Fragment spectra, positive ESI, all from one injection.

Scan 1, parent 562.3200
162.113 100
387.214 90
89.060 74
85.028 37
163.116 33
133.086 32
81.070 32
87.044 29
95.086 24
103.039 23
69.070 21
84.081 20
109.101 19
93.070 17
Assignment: Low-mass fragments fit 109.101 C8H13+, 103.039 C4H7O3+, 95.086 C7H11+, 93.070 C7H9+, 89.060 C4H9O2+, 87.044 C4H7O2+, 85.028 C4H5O2+, 84.081 C5H10N+, 81.070 C6H9+, 69.070 C5H9+. RT = 4.6 min

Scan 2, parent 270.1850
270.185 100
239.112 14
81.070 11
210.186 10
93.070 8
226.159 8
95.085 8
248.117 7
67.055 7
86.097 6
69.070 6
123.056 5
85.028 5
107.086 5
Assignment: Low-mass fragments fit 107.086 C8H11+, 95.085 C7H11+, 93.070 C7H9+, 86.097 C5H12N+, 81.070 C6H9+, 69.070 C5H9+, 67.055 C5H7+. RT = 4.3 min

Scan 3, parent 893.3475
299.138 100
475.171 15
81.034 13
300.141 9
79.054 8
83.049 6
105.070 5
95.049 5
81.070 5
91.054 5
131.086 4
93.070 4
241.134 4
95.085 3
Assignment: Low-mass fragments fit 105.070 C8H9+, 79.054 C6H7+. RT = 4.6 min

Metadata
Organism or sample type: Homo sapiens
Acquired on: Q Exactive
Study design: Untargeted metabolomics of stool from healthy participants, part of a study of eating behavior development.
Extract: ethanol-water (9:1)
Clinical group: healthy
Method: C18 RP-UHPLC, Q Exactive, positive mode
Material: stool
Dataset: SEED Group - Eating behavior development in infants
